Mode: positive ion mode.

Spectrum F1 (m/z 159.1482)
INTENSE (>50%) at m/z 159.1480 [C8H19N2O+ (precursor)].
MODERATE (10-50%) at m/z 86.0954 [C5H12N+ (loss of C3H7NO)] 142.1212 [C8H16NO+ (loss of NH3)].
FAINT (<10%) at m/z 116.0691 103.1232 [C5H15N2+ (loss of C3H4O)] 113.0693 86.0594 [C4H8NO+ (loss of C4H11N)] 98.0592 141.0639 106.9875 141.9648 112.0790 114.0301 114.9674 125.0008 81.0332 [C5H5O+ (loss of C3H14N2)] 102.0511 84.0788 99.0645 142.0872 128.9494 146.9591.
Call: Likely formula C8H18N2O ([M+H]+, ion C8H19N2O+). A better scan would help confirm this. RT 0.5 min.

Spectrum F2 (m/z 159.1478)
INTENSE (>50%) at m/z 159.1482 [C8H19N2O+ (precursor)].
MODERATE (10-50%) at m/z 142.1224 [C8H16NO+ (loss of NH3)] 86.0962 [C5H12N+ (loss of C3H7NO)] 116.0704.
FAINT (<10%) at m/z 113.0706 98.0580 103.1206 103.1085 86.0586 [C4H8NO+ (loss of C4H11N)] 142.0876 143.1189 87.0980 143.0898 106.9916 114.0551 140.0695.
Call: Likely formula C8H18N2O ([M+H]+, ion C8H19N2O+). A better scan would help confirm this. RT 0.5 min.

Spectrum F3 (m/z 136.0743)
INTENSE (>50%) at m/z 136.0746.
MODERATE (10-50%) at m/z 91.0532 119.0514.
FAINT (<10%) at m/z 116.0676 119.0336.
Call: Best ion formula, uncertain: C8H10NO+. A better scan would help confirm this. RT 0.6 min.

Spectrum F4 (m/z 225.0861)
INTENSE (>50%) at m/z 225.0859 [C10H13N2O4+ (precursor)] 197.0900 [C9H13N2O3+ (loss of CO)] 86.0599 [C4H8NO+].
MODERATE (10-50%) at m/z 209.1280 84.0803 [C5H10N+] 125.0696 [C6H9N2O+].
FAINT (<10%) at m/z 181.1328 84.0452 130.0870 196.9830 154.0720 112.0754 [C6H10NO+] 156.0899 126.0538 [C6H8NO2+ (loss of C4H5NO2)] 141.0634 196.1110 125.0527 181.1099 142.0672 143.9632 130.0466 208.1141 177.9509 118.0869 126.0788 141.9587 93.0600 137.9821.
Call: Best ion formula, uncertain: C10H13N2O4+. RT 0.6 min.
Ranked candidates for C10H12N2O4 [M+H]+: O=C1CC2C(=O)N3CC(O)CC3C(=O)N2C1, p=20%; O=C1C2CCC(=O)N2C(=O)C2CC(O)CN12 (in silico), p=6%; not listed, p=74%

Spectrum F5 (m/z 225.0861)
INTENSE (>50%) at m/z 225.0863 [C10H13N2O4+ (precursor)] 197.0903 [C9H13N2O3+ (loss of CO)].
MODERATE (10-50%) at m/z 209.1268 86.0601 [C4H8NO+].
FAINT (<10%) at m/z 198.0958 84.0438 [C4H6NO+] 210.1338 141.0652 [C6H9N2O2+ (loss of C4H4O2)] 195.0720 125.0679 178.0839 121.0679 165.0550 151.0939 140.0871 153.0662 179.9526 96.0800 137.0612 118.0805 161.1061 169.0940 139.0474 87.0629 179.0849 123.0522 154.0645 155.9745.
Call: Ion formula C10H13N2O4+; adduct and structure open. Class: Carboxylic acids and derivatives. A better scan would help confirm this. RT 0.6 min.
Ranked candidates: O=C(O)CCC1NC(=O)C2CC(O)CN2C1=O as [M+H-H2O]+ (in silico), p=16%; O=C1CC2C(=O)N3CC(O)CC3C(=O)N2C1 as [M+H]+, p=5%; not listed, p=79%

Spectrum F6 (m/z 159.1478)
INTENSE (>50%) at m/z 159.1490 [C8H19N2O+ (precursor)].
MODERATE (10-50%) at m/z 86.0951 [C5H12N+ (loss of C3H7NO)] 142.1207 [C8H16NO+ (loss of NH3)] 116.0694 113.0687.
FAINT (<10%) at m/z 143.1258 98.0588 103.1230 [C5H15N2+ (loss of C3H4O)] 141.0617 86.0592 [C4H8NO+ (loss of C4H11N)] 114.0548 100.0762 [C5H10NO+ (loss of C3H9N)] 104.0713 116.9722 153.9582 140.0722 107.9518 113.0407 146.9641 114.0829.
Call: Best ion formula, uncertain: C8H19N2O+. A better scan would help confirm this. RT 0.6 min.

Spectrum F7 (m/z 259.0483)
INTENSE (>50%) at m/z 259.0481 [C8H11N4O4S+ (precursor)] 126.0105 [C4H4N3S+] 197.0933 125.0034 [C4H3N3S+•].
MODERATE (10-50%) at m/z 146.0298 130.0866.
FAINT (<10%) at m/z 84.0428 [C4H6NO+] 125.0706 [C6H9N2O+] 141.0648 [C6H9N2O2+] 144.0195 222.0843 240.0863 120.0672 195.1209 127.0113 200.1391 132.1032 156.0265 218.1502 110.0707 [C5H8N3+] 116.0689 [C5H10NO2+] 156.0673 153.1063 249.0236 159.0747 [C6H11N2O3+ (loss of C2N2OS)] 132.0637 [C5H10NO3+] 242.0971 86.0952.
Call: Likely formula C8H10N4O4S ([M+H]+, ion C8H11N4O4S+). A better scan would help confirm this. RT 0.6 min.
Ranked candidates for C8H10N4O4S [M+H]+: CON=C(C(=O)NCC(=O)O)c1csc(N)n1 (in silico), p=14%; not listed, p=86%

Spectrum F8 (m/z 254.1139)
INTENSE (>50%) at m/z 211.1065 [C10H15N2O3+ (loss of HNCO)] 254.1118 [C11H16N3O4+ (precursor)].
MODERATE (10-50%) at m/z 141.0663 137.0456 [C7H7NO2+•] 183.1103 [C9H15N2O2+ (loss of C2HNO2)] 165.1015 [C9H13N2O+ (loss of C2H3NO3)] 195.1121 [C10H15N2O2+ (loss of CHNO2)].
FAINT (<10%) at m/z 207.1126 121.0520 212.1068 123.0899 [C7H11N2+] 125.0709 [C6H9N2O+] 170.0635 86.0634 167.1138 139.0843 125.1114 84.0818 166.0994 203.9306 98.0651 149.0657 84.9595 249.1496 127.0463 176.0980 86.0942 194.1234.
Call: Best ion formula, uncertain: C11H16N3O4+. RT 0.6 min.

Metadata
Sample origin: Homo sapiens
Mass spectrometer: maXis impact HD
Study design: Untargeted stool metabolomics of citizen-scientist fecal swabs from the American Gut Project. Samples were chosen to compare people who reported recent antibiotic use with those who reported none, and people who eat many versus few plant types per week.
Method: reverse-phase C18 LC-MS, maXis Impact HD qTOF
Material: stool (fecal swab)
Extract: 90% ethanol-water
Title: American Gut Phase 1 - Metabolomics
Accession: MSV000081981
